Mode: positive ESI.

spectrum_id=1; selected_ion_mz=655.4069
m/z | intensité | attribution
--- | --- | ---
165.092 | 999 | C10H13O2+
166.093 | 98 | 
205.123 | 168 | C13H17O2+
231.139 | 99 | C15H19O2+
235.183 | 87 | 
337.107 | 678 | 
338.107 | 570 | 
339.114 | 135 | 
341.194 | 292 | 
366.276 | 649 | 
367.282 | 154 | 
394.270 | 311 | 
422.265 | 180 | 
423.269 | 86 | 
425.345 | 240 | C29H45O2+
426.346 | 99 | 
443.355 | 197 | C29H47O3+
493.341 | 134 | C25H49O9+
Result: Best ion formula, uncertain: C35H59O11+. tR 5.9 min.

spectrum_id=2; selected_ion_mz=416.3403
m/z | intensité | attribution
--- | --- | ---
85.030 | 811 | C4H5O2+
86.034 | 41 | 
105.035 | 28 | 
109.102 | 50 | C8H13+
121.102 | 67 | C9H13+
135.120 | 35 | 
137.133 | 36 | C10H17+
144.102 | 161 | C7H14NO2+
149.058 | 30 | 
149.133 | 55 | C11H17+
157.052 | 39 | C7H9O4+
163.149 | 38 | C12H19+
219.214 | 34 | C16H27+
237.224 | 61 | C16H29O+
255.213 | 46 | 
339.256 | 228 | C20H35O4+ (loss of C3H11NO)
340.262 | 48 | 
416.340 | 999 | C23H46NO5+ precursor
Result: Likely the lipid CAR 16:0;O (C23H45NO5, [M+H]+). tR 5.6 min.

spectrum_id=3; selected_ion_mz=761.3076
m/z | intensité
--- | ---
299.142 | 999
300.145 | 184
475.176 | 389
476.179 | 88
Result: Tentatively Bilirubin glucuronide, C=CC1=C(C)C(=Cc2[nH]c(Cc3[nH]c(C=C4NC(=O)C(C)=C4C=C)c(C)c3CCC(=O)O)c(CCC(=O)OC3OC(C(=O)O)C(O)C(O)C3O)c2C)NC1=O or a related isomer (C39H44N4O12, [M+H]+). Class: Tetrapyrroles and derivatives. tR 5.4 min.
Ranked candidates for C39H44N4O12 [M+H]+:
0.23 Bilirubin glucuronide, C=CC1=C(C)C(=Cc2[nH]c(Cc3[nH]c(C=C4NC(=O)C(C)=C4C=C)c(C)c3CCC(=O)O)c(CCC(=O)OC3OC(C(=O)O)C(O)C(O)C3O)c2C)NC1=O
0.21 mono(glucosyluronic acid)bilirubin, C=CC1=C(C)C(=Cc2[nH]c(Cc3[nH]c(C=C4NC(=O)C(C)=C4C=C)c(C)c3CCC(=O)OC3OC(C(=O)O)C(O)C(O)C3O)c(CCC(=O)O)c2C)NC1=O
0.03 C=CC1=C(C)C(=Cc2[nH]c(Cc3[nH]c(C=C4NC(=O)C(C)=C4C=C)c(C)c3CCC(=O)O)c(CCC(=O)OC3C(O)C(O)OC(C(=O)O)C3O)c2C)NC1=O
0.03 C=CC1=C(C)C(=Cc2[nH]c(Cc3[nH]c(C=C4NC(=O)C(C)=C4C=C)c(C)c3CCC(=O)O)c(CCC(=O)OC3C(O)OC(C(=O)O)C(O)C3O)c2C)NC1=O
0.50 not listed

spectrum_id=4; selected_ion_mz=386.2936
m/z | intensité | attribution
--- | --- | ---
67.057 | 37 | 
81.072 | 131 | C6H9+
83.087 | 90 | C6H11+
85.030 | 64 | C4H5O2+
95.087 | 582 | C7H11+
96.091 | 50 | 
97.103 | 69 | C7H13+
109.103 | 533 | C8H13+
110.106 | 43 | 
123.118 | 170 | C9H15+
144.103 | 160 | C7H14NO2+
145.051 | 31 | C6H9O4+
165.165 | 287 | C12H21+
166.168 | 33 | 
183.176 | 332 | C12H23O+
184.179 | 37 | 
327.219 | 45 | C18H31O5+ (loss of C3H9N)
386.294 | 999 | C21H40NO5+ precursor
Result: C21H40NO5+; most likely C21H39NO5 as [M+H]+. No structure assigned. tR 5.4 min.

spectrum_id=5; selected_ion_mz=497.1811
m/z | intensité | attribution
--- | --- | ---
125.095 | 8 | 
129.053 | 68 | C4H10NaO3+
163.074 | 9 | 
165.095 | 9 | 
233.080 | 217 | 
234.083 | 23 | 
238.147 | 8 | 
261.110 | 34 | C13H18NaO4+
277.070 | 166 | 
278.071 | 25 | 
299.139 | 24 | C20H20NaO+
305.102 | 8 | 
375.144 | 37 | 
376.146 | 10 | 
381.098 | 187 | C19H18NaO7+
382.101 | 43 | 
383.105 | 8 | 
497.181 | 999 | C25H30NaO9+ precursor
Result: C25H30NaO9+; most likely C25H30O9 as [M+Na]+. No structure assigned. Class: Benzene and substituted derivatives. tR 5.7 min.

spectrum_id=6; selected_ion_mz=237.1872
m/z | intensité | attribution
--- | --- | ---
79.057 | 50 | 
95.053 | 39 | 
105.035 | 999 | C7H5O+
105.070 | 42 | C8H9+
106.039 | 34 | 
119.089 | 34 | 
133.104 | 38 | 
163.075 | 210 | 
Result: C15H25O2+; most likely C15H24O2 as [M+H]+. No structure assigned. A better scan would help confirm this. tR 5.4 min.

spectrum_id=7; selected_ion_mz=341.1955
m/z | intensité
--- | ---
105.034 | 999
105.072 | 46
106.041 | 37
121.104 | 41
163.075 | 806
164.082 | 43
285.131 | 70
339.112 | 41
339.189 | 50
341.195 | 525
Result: Tentative formulas, best first: C18H29O6+, score 0.60. The first would be C18H28O6 as [M+H]+. Assuming C18H29O6+: main product ions: 285.131 C14H21O6+, 163.075 C10H11O2+, 105.072 C8H9+, 105.034 C7H5O+. tR 5.9 min.

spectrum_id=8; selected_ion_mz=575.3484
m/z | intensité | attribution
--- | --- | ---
97.102 | 120 | C7H13+
125.097 | 294 | C8H13O+
171.104 | 177 | C9H15O3+
189.113 | 304 | C9H17O4+
227.128 | 408 | C12H19O4+
245.140 | 195 | C12H21O5+
261.111 | 688 | C15H17O4+
262.114 | 134 | 
337.106 | 999 | 
338.109 | 186 | 
365.137 | 307 | 
366.136 | 72 | 
369.230 | 192 | C20H33O6+
387.240 | 244 | C20H35O7+
397.222 | 94 | C21H33O7+
415.236 | 125 | C21H35O8+
539.327 | 131 | C29H47O9+ (loss of 2 H2O)
557.340 | 76 | C29H49O10+ (loss of H2O)
Result: Best ion formula, uncertain: C29H51O11+. A better scan would help confirm this. tR 5.8 min.

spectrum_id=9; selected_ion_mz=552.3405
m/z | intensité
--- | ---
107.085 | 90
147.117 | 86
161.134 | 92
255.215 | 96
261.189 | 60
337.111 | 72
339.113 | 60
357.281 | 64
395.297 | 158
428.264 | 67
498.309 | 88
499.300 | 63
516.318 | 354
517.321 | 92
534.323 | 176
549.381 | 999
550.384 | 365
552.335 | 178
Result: Best ion formula, uncertain: C30H50NO6S+. A better scan would help confirm this. Much of the strong signal is not assigned to this ion. tR 5.3 min.

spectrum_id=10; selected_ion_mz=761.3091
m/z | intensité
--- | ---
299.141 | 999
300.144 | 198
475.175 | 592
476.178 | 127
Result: Best ion formula, uncertain: C39H45N4O12+. tR 5.6 min.
Ranked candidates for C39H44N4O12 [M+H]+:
0.30 Bilirubin glucuronide, C=CC1=C(C)C(=Cc2[nH]c(Cc3[nH]c(C=C4NC(=O)C(C)=C4C=C)c(C)c3CCC(=O)O)c(CCC(=O)OC3OC(C(=O)O)C(O)C(O)C3O)c2C)NC1=O
0.12 mono(glucosyluronic acid)bilirubin, C=CC1=C(C)C(=Cc2[nH]c(Cc3[nH]c(C=C4NC(=O)C(C)=C4C=C)c(C)c3CCC(=O)OC3OC(C(=O)O)C(O)C(O)C3O)c(CCC(=O)O)c2C)NC1=O
0.08 C=CC1=C(C)C(=Cc2[nH]c(Cc3[nH]c(C=C4NC(=O)C(C)=C4C=C)c(C)c3CCC(=O)O)c(CCC(=O)OC3C(O)OC(C(=O)O)C(O)C3O)c2C)NC1=O
0.50 not listed

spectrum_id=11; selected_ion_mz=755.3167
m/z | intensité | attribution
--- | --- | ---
195.119 | 41 | C15H15+
253.164 | 99 | C11H25O6+
254.160 | 42 | 
299.140 | 54 | 
313.180 | 80 | 
409.169 | 47 | 
410.166 | 38 | 
455.201 | 51 | C24H32NaO7+
475.175 | 150 | 
515.232 | 47 | 
575.255 | 123 | 
576.255 | 38 | 
635.269 | 178 | 
636.280 | 62 | 
695.296 | 448 | 
696.299 | 176 | 
753.436 | 41 | 
755.318 | 999 | C34H52NaO17+ precursor
Result: Best ion formula, uncertain: C34H52NaO17+. tR 5.6 min.

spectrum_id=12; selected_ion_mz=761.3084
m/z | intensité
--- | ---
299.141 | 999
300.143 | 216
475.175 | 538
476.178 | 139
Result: Best ion formula, uncertain: C39H45N4O12+. tR 5.6 min.
Ranked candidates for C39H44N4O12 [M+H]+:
0.30 Bilirubin glucuronide, C=CC1=C(C)C(=Cc2[nH]c(Cc3[nH]c(C=C4NC(=O)C(C)=C4C=C)c(C)c3CCC(=O)O)c(CCC(=O)OC3OC(C(=O)O)C(O)C(O)C3O)c2C)NC1=O
0.12 mono(glucosyluronic acid)bilirubin, C=CC1=C(C)C(=Cc2[nH]c(Cc3[nH]c(C=C4NC(=O)C(C)=C4C=C)c(C)c3CCC(=O)OC3OC(C(=O)O)C(O)C(O)C3O)c(CCC(=O)O)c2C)NC1=O
0.08 C=CC1=C(C)C(=Cc2[nH]c(Cc3[nH]c(C=C4NC(=O)C(C)=C4C=C)c(C)c3CCC(=O)O)c(CCC(=O)OC3C(O)OC(C(=O)O)C(O)C3O)c2C)NC1=O
0.50 not listed

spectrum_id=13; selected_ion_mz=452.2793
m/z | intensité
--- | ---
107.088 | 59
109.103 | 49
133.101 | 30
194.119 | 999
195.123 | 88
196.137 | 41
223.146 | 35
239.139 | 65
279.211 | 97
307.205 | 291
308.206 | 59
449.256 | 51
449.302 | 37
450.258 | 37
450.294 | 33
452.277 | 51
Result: Fragments with one fitting formula: 107.088 C8H11+. Tentative formulas, best first: C21H43NO7P+, score 0.39; C20H42N3O6S+, score 0.11. tR 5.4 min.

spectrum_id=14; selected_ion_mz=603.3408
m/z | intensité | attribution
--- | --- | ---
97.103 | 161 | C7H13+
125.097 | 347 | C8H13O+
151.075 | 189 | C9H11O2+
153.093 | 202 | C9H13O2+
165.092 | 125 | C10H13O2+
171.103 | 227 | C9H15O3+
189.113 | 449 | C9H17O4+
227.128 | 999 | C12H19O4+
228.133 | 147 | 
261.110 | 139 | C15H17O4+
365.138 | 316 | 
379.212 | 133 | C21H31O6+
397.223 | 686 | C21H33O7+
398.226 | 222 | 
415.234 | 693 | C21H35O8+
416.237 | 141 | 
567.323 | 182 | C30H47O10+ (loss of 2 H2O)
585.329 | 169 | C30H49O11+ (loss of H2O)
Result: Best ion formula, uncertain: C30H51O12+. tR 5.9 min.

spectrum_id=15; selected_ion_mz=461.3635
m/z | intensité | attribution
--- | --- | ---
95.085 | 82 | C7H11+
105.034 | 210 | C7H5O+
107.085 | 60 | C8H11+
109.103 | 62 | C8H13+
119.087 | 54 | C9H11+
145.100 | 57 | 
149.062 | 113 | C9H9O2+
149.097 | 106 | C10H13O+
163.112 | 125 | C11H15O+
165.091 | 999 | C10H13O2+
166.095 | 149 | 
177.092 | 89 | C11H13O2+
191.105 | 78 | 
205.123 | 164 | C13H17O2+
215.021 | 57 | 
334.097 | 55 | 
443.360 | 55 | 
459.324 | 101 | 
Result: C29H49O4+; most likely C29H48O4 as [M+H]+. No structure assigned. Class: Prenol lipids. tR 6.2 min.
Ranked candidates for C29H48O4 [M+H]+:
0.47 13'-carboxy-alpha-tocopherol, Cc1c(C)c2c(c(C)c1O)CCC(C)(CCCC(C)CCCC(C)CCCC(C)C(=O)O)O2
0.05 Cc1c(O)cc2c(c1C)OC(C)(CCCC(C)C(CCC(C)CCCC(C)C)C(=O)O)CC2
0.48 not listed

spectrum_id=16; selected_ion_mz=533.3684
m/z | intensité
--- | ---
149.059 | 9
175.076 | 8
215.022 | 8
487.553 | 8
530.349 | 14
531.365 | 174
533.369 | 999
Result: Best ion formula, uncertain: C26H54NaO9+. This ion alone may not settle the call. tR 6.4 min.

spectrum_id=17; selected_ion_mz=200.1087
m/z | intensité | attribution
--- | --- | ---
91.055 | 30 | 
106.067 | 117 | C7H8N+ (loss of C6H6O)
107.075 | 103 | 
108.046 | 142 | C6H6NO+ (loss of C7H8)
109.054 | 999 | 
110.057 | 55 | 
121.065 | 32 | 
155.077 | 34 | 
185.083 | 48 | 
198.091 | 43 | 
200.110 | 202 | C13H14NO+ precursor
Result: Tentatively 3-(4-methylanilino)phenol, Cc1ccc(Nc2cccc(O)c2)cc1 or a related isomer (C13H13NO, [M+H]+). Class: Benzene and substituted derivatives. tR 5.1 min.

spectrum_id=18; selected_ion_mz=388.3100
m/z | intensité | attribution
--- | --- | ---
85.031 | 999 | C4H5O2+
86.035 | 45 | 
93.072 | 37 | 
97.066 | 30 | 
105.071 | 68 | C8H9+
109.104 | 59 | 
121.102 | 45 | C9H13+
135.118 | 87 | C10H15+
144.104 | 150 | C7H14NO2+
191.181 | 98 | C14H23+
209.194 | 84 | 
311.225 | 349 | C18H31O4+ (loss of C3H11NO)
312.226 | 45 | 
388.310 | 963 | C21H42NO5+ precursor
Result: A weak lead: CAR 14:0;O, C21H41NO5, [M+H]+. tR 5.1 min.

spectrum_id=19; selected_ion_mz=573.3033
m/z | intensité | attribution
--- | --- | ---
98.984 | 44 | H4O4P+
155.010 | 149 | C3H8O5P+
239.236 | 34 | 
261.038 | 35 | 
261.110 | 52 | C8H22O7P+
313.274 | 999 | C19H37O3+
314.277 | 196 | 
337.105 | 93 | 
Result: Likely the lipid LPI 16:0 (C25H49O12P, [M+H]+). tR 6.4 min.

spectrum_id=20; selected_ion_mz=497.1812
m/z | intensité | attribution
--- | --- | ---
81.071 | 10 | C6H9+
133.101 | 11 | C10H13+
149.062 | 9 | C9H9O2+
157.084 | 11 | C6H14NaO3+
165.093 | 9 | C10H13O2+
227.150 | 8 | 
233.079 | 176 | C11H14NaO4+
234.084 | 22 | 
261.111 | 42 | 
262.117 | 9 | 
299.136 | 8 | 
305.102 | 12 | 
375.143 | 12 | 
381.052 | 11 | 
381.097 | 224 | C19H18NaO7+
382.101 | 39 | 
495.327 | 10 | 
497.181 | 999 | C25H30NaO9+ precursor
Result: C25H30NaO9+; most likely C25H30O9 as [M+Na]+. No structure assigned. Class: Benzene and substituted derivatives. tR 5.7 min.

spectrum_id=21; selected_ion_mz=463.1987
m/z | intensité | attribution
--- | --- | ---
93.071 | 18 | C7H9+
109.103 | 17 | C8H13+
119.087 | 16 | C9H11+
121.066 | 19 | C8H9O+
135.084 | 27 | 
135.117 | 20 | C10H15+
145.102 | 14 | C11H13+
147.121 | 12 | 
149.061 | 24 | C9H9O2+
163.115 | 19 | 
233.080 | 48 | 
243.086 | 13 | 
341.163 | 15 | 
347.114 | 200 | C16H20NaO7+
348.117 | 18 | 
460.283 | 15 | 
461.285 | 73 | 
463.199 | 999 | C22H32NaO9+ precursor
Result: Best ion formula, uncertain: C22H32NaO9+. A better scan would help confirm this. tR 5.4 min.

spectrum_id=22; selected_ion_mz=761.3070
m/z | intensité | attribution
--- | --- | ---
241.136 | 57 | C15H17N2O+
279.176 | 85 | C20H23O+
299.141 | 617 | C17H19N2O3+
300.144 | 75 | 
339.198 | 32 | 
457.165 | 72 | 
475.174 | 999 | 
476.178 | 233 | 
477.181 | 53 | 
Result: Tentatively C=CC1=C(C)C(=Cc2[nH]c(Cc3[nH]c(C=C4NC(=O)C(C)=C4C=C)c(C)c3CCC(=O)O)c(CCC(=O)OC3C(O)OC(C(=O)O)C(O)C3O)c2C)NC1=O or a related isomer (C39H44N4O12, [M+H]+). Class: Tetrapyrroles and derivatives. tR 5.7 min.
Ranked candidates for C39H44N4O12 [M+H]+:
0.22 Bilirubin glucuronide, C=CC1=C(C)C(=Cc2[nH]c(Cc3[nH]c(C=C4NC(=O)C(C)=C4C=C)c(C)c3CCC(=O)O)c(CCC(=O)OC3OC(C(=O)O)C(O)C(O)C3O)c2C)NC1=O
0.13 mono(glucosyluronic acid)bilirubin, C=CC1=C(C)C(=Cc2[nH]c(Cc3[nH]c(C=C4NC(=O)C(C)=C4C=C)c(C)c3CCC(=O)OC3OC(C(=O)O)C(O)C(O)C3O)c(CCC(=O)O)c2C)NC1=O
0.12 C=CC1=C(C)C(=Cc2[nH]c(Cc3[nH]c(C=C4NC(=O)C(C)=C4C=C)c(C)c3CCC(=O)O)c(CCC(=O)OC3C(O)OC(C(=O)O)C(O)C3O)c2C)NC1=O
0.04 C=CC1=C(C)C(=Cc2[nH]c(Cc3[nH]c(C=C4NC(=O)C(C)=C4C=C)c(C)c3CCC(=O)OC3C(O)C(O)OC(C(=O)O)C3O)c(CCC(=O)O)c2C)NC1=O
0.03 C=CC1=C(C)C(=Cc2[nH]c(Cc3[nH]c(C=C4NC(=O)C(C)=C4C=C)c(C)c3CCC(=O)O)c(CCC(=O)OC3C(O)C(O)OC(C(=O)O)C3O)c2C)NC1=O
0.46 not listed

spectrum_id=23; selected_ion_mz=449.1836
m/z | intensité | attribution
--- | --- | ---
105.035 | 44 | C7H5O+
119.087 | 39 | C9H11+
121.103 | 62 | C9H13+
133.103 | 59 | C10H13+
147.119 | 51 | C11H15+
149.024 | 41 | C8H5O3+
149.061 | 117 | C9H9O2+
159.121 | 70 | 
213.165 | 38 | C16H21+
229.070 | 161 | 
247.150 | 42 | C19H19+
255.214 | 48 | 
333.099 | 130 | C15H18NaO7+
365.285 | 51 | 
429.305 | 242 | 
430.302 | 55 | 
447.283 | 191 | 
449.184 | 999 | C21H30NaO9+ precursor
Result: Best ion formula, uncertain: C21H30NaO9+. A better scan would help confirm this. tR 5.1 min.

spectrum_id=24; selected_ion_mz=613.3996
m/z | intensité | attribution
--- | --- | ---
127.113 | 63 | C8H15O+
141.019 | 208 | C6H5O4+
159.031 | 72 | C6H7O5+
201.165 | 82 | C15H21+
213.165 | 56 | C16H21+
255.214 | 102 | C19H27+
299.145 | 60 | C22H19O+
301.122 | 81 | C21H17O2+
365.323 | 256 | 
366.327 | 107 | 
381.317 | 53 | 
383.334 | 999 | C27H43O+
384.336 | 269 | 
385.343 | 57 | 
401.346 | 180 | C27H45O2+
541.358 | 59 | C33H49O6+ (loss of H8O4)
559.367 | 181 | C33H51O7+ (loss of 3 H2O)
560.365 | 72 | 
Result: Tentatively cholestane-3,7,12,25-tetrol-3-glucuronide, CC(CCCC(C)(C)O)C1CCC2C3C(O)CC4CC(OC5OC(C(=O)O)C(O)C(O)C5O)CCC4(C)C3CC(O)C12C or a related isomer (C33H56O10, [M+H]+). Class: Steroids and steroid derivatives. tR 5.6 min.
Ranked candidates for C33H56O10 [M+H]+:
0.20 cholestane-3,7,12,25-tetrol-3-glucuronide, CC(CCCC(C)(C)O)C1CCC2C3C(O)CC4CC(OC5OC(C(=O)O)C(O)C(O)C5O)CCC4(C)C3CC(O)C12C
0.80 not listed

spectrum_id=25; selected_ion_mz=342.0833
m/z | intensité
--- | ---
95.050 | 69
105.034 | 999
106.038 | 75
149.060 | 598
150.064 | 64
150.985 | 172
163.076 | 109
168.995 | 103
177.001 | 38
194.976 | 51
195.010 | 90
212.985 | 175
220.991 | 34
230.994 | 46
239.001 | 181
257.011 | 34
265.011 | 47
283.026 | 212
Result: Reads as calcium adduct ion (CaC17H19N2OCl+). tR 6.0 min.

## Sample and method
Organism: Homo sapiens
Instrument: maXis
Study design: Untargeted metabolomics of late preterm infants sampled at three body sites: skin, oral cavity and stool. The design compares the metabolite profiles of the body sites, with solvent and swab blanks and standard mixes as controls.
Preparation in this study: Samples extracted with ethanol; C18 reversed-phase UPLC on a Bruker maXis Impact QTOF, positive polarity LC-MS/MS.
Clinical group: healthy late preterm infant
Method: C18 RP-UPLC maXis Impact positive mode
Material: feces
Keywords: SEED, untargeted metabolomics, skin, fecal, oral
